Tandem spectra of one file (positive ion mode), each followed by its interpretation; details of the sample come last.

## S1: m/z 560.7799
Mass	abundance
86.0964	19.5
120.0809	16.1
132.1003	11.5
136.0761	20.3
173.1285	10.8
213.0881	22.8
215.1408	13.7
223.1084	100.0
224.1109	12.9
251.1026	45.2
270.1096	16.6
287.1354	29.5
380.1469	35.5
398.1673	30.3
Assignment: By mass alone: 86.0964 C5H12N+. RT = 224 s

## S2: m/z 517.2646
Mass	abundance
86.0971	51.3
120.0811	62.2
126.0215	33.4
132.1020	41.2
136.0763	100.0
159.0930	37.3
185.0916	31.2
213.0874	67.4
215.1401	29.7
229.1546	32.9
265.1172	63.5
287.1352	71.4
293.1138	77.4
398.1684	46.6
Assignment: Tentative composition C21H37N6O9+. The call may need more than this one scan. RT = 225 s

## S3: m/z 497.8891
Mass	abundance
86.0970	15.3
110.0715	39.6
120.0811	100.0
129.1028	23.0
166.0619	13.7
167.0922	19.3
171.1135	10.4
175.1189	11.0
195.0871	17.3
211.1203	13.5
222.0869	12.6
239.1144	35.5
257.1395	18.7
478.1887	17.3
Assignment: By mass alone: 86.0970 C5H12N+. RT = 226 s

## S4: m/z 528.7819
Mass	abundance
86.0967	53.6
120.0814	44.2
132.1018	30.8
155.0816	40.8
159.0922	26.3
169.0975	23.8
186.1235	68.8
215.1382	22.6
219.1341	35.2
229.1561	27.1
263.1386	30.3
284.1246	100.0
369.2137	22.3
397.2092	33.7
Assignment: By mass alone: 86.0967 C5H12N+. RT = 226 s

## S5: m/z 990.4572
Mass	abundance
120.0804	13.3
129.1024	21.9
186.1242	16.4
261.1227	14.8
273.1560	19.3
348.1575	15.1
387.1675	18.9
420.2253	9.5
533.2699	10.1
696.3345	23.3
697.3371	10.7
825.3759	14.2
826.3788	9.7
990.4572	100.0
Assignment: Tentative composition C48H64N9O14+. RT = 229 s

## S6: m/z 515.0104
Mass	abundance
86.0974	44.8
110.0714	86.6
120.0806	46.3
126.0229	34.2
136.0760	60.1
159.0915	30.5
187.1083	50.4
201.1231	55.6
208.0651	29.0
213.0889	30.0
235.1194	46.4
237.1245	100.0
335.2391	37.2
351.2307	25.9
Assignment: By mass alone: 86.0974 C5H12N+. RT = 230 s

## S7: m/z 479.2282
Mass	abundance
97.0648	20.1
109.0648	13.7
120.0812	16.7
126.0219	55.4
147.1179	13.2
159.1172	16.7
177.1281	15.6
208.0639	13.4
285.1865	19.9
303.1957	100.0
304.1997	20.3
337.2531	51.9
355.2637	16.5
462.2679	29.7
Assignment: Losses from the precursor: C6H8O6 to 303.1957. RT = 231 s

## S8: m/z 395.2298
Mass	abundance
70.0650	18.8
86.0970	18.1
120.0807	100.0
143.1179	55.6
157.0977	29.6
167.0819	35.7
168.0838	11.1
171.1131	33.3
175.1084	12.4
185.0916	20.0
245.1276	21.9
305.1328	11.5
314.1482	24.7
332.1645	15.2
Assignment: Tentative formulas, best first: C19H31N4O5+, score 0.09. By mass alone: 86.0970 C5H12N+, 70.0650 C4H8N+. RT = 232 s

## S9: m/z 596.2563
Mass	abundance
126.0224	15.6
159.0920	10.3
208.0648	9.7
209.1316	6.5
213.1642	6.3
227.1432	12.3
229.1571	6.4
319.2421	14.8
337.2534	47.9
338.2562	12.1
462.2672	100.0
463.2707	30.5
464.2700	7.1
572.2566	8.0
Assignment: Tentatively 3-Sulfocholyltaurine, CC(CCC(=O)NCCS(=O)(=O)O)C1CCC2C3C(O)CC4CC(OS(=O)(=O)O)CCC4(C)C3CC(O)C12C or a related isomer (C26H45NO10S2, [M+H]+). RT = 232 s.
Chance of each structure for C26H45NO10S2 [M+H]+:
3-Sulfocholyltaurine, CC(CCC(=O)NCCS(=O)(=O)O)C1CCC2C3C(O)CC4CC(OS(=O)(=O)O)CCC4(C)C3CC(O)C12C (0.40)
CC(CCC(=O)NCCS(=O)(=O)O)C1CCC2C3C(OS(=O)(=O)O)CC4CC(O)CCC4(C)C3CC(O)C12C (0.13)
CC(CCC(=O)NCCS(=O)(=O)O)C1CCC2C3C(OS(=O)(=O)O)C(O)C4CC(O)CCC4(C)C3CCC12C (0.06)
something else (0.41)

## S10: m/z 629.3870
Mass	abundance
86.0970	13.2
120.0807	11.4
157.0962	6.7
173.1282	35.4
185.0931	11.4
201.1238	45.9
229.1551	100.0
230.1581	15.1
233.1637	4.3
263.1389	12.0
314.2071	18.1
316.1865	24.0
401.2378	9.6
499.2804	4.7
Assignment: Likely formula C29H52N6O9 ([M+H]+, ion C29H53N6O9+). RT = 233 s

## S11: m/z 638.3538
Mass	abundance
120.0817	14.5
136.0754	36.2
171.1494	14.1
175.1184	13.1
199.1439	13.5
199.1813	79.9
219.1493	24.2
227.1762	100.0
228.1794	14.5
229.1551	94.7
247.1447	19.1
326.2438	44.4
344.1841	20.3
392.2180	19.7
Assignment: Tentative composition C34H48N5O7+. This scan alone may not settle the call. RT = 235 s

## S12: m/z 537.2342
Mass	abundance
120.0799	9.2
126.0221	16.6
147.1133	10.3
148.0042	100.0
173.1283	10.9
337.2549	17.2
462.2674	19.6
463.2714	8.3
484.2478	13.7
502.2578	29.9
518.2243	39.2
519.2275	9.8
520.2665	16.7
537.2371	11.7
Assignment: Tentative composition C26H42KO7S+. Another ion of the same compound would help confirm this. RT = 235 s

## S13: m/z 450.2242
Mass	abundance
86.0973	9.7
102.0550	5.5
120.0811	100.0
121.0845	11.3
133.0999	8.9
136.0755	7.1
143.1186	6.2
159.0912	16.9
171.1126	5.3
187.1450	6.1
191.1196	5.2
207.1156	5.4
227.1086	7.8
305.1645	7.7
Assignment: Tentative formulas, best first: C22H32N3O7+, score 0.11. By mass alone: 102.0550 C4H8NO2+, 86.0973 C5H12N+. RT = 235 s

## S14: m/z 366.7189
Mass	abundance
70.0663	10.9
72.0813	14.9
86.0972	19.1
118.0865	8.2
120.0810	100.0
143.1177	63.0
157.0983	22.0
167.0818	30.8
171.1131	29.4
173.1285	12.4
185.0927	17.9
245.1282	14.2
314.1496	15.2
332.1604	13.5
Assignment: By mass alone: 118.0865 C5H12NO2+, 86.0972 C5H12N+, 72.0813 C4H10N+, 70.0663 C4H8N+. RT = 238 s

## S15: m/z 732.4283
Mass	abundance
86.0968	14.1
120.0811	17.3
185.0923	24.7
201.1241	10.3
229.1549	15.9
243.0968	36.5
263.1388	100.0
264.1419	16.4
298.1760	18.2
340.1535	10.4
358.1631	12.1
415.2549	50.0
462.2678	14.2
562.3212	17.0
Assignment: Likely formula C36H57N7O9 ([M+H]+, ion C36H58N7O9+). This scan alone may not settle the call. RT = 240 s

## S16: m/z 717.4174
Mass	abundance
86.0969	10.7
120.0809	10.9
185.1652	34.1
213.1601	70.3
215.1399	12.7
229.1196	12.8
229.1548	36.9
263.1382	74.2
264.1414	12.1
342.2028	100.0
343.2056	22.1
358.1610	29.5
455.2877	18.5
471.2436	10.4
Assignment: Likely formula C36H56N6O9 ([M+H]+, ion C36H57N6O9+). RT = 243 s

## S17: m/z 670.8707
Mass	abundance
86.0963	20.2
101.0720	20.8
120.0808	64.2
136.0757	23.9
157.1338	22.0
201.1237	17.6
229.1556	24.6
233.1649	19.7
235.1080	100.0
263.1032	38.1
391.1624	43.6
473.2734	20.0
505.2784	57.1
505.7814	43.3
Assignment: By mass alone: 101.0720 C4H9N2O+, 86.0963 C5H12N+. RT = 244 s

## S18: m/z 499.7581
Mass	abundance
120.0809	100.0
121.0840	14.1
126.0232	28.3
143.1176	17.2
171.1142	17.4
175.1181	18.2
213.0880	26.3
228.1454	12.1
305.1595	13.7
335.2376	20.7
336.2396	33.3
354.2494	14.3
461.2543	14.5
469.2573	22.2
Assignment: Not annotated. RT = 245 s

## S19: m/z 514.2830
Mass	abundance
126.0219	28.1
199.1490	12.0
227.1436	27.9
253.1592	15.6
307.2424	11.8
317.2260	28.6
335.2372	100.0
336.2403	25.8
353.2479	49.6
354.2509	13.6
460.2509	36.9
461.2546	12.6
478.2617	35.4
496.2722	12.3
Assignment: Likely 7-oxo-taurodeoxycholate, CC(CCC(=O)NCCS(=O)(=O)O)C1CCC2C3C(=O)CC4CC(O)CCC4(C)C3CC(O)C12C (C26H43NO7S, [M+H]+). Likely class: Steroids and steroid derivatives. RT = 246 s.
Chance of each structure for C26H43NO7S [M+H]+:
7-oxo-taurodeoxycholate, CC(CCC(=O)NCCS(=O)(=O)O)C1CCC2C3C(=O)CC4CC(O)CCC4(C)C3CC(O)C12C (0.70)
something else (0.30)

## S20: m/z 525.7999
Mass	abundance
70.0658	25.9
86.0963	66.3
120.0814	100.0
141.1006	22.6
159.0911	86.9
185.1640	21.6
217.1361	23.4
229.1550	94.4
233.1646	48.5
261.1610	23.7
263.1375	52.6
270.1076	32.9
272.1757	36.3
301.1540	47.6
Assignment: By mass alone: 86.0963 C5H12N+, 70.0658 C4H8N+. RT = 246 s

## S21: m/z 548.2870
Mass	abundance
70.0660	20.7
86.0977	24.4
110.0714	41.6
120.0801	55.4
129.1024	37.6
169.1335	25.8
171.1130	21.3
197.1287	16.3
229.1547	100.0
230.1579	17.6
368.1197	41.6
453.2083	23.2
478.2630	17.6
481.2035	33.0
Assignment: By mass alone: 86.0977 C5H12N+, 70.0660 C4H8N+. RT = 247 s

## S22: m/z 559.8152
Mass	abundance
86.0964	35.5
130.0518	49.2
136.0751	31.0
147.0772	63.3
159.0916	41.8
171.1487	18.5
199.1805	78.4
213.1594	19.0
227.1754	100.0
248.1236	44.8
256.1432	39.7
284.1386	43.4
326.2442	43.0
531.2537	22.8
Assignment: By mass alone: 86.0964 C5H12N+. RT = 251 s

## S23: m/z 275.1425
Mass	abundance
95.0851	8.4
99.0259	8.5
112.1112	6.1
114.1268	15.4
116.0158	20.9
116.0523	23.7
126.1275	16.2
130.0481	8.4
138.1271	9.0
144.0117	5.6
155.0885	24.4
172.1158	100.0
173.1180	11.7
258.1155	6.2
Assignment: Tentative formulas, best first: C12H23N2O3S+, score 0.71. Top candidate: [M+H]+ of C12H22N2O3S. By mass alone: 126.1275 C8H16N+, 114.1268 C7H16N+, 112.1112 C7H14N+. RT = 251 s

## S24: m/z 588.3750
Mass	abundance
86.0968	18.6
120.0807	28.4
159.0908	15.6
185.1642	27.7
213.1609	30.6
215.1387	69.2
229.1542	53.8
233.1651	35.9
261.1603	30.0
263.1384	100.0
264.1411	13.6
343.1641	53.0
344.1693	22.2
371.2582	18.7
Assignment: Tentative composition C31H50N5O6+. RT = 253 s

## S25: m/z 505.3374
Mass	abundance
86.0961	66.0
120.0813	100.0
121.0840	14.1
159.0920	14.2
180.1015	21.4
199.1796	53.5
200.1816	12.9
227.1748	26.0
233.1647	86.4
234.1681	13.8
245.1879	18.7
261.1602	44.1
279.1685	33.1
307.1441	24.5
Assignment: Likely formula C27H44N4O5 ([M+H]+, ion C27H45N4O5+). This scan alone may not settle the call. RT = 255 s

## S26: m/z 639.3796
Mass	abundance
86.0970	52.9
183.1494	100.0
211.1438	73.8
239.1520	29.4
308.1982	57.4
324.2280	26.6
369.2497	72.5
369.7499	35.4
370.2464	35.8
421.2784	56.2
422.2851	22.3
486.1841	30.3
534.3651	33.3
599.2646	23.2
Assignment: By mass alone: 86.0970 C5H12N+. RT = 256 s

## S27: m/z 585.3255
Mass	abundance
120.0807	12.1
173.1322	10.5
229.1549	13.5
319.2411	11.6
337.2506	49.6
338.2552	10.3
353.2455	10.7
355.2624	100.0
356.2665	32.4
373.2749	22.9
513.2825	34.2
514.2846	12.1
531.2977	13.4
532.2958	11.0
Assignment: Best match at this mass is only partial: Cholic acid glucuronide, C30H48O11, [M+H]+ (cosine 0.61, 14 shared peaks). Losses from the precursor: 3 H2O to 531.2977. RT = 258 s

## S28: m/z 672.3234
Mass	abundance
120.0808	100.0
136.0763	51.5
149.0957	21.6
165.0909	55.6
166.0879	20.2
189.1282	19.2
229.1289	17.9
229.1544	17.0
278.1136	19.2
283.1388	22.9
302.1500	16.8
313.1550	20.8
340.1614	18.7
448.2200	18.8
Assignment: No annotation. RT = 259 s

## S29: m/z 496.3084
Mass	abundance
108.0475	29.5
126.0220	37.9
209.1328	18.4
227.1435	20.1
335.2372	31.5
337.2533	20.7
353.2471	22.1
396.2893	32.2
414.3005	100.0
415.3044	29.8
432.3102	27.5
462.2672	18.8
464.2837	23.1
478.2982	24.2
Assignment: Tentative formulas, best first: C27H46NO5S+, score 0.60. Losses from the precursor: H2O to 478.2982, CH4O to 464.2837. RT = 260 s

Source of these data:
Organism: Mus musculus
Mass spectrometer: impact
Run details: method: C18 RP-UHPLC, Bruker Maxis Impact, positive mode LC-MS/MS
Keywords: GNPS, Metabolomics, mus musculus
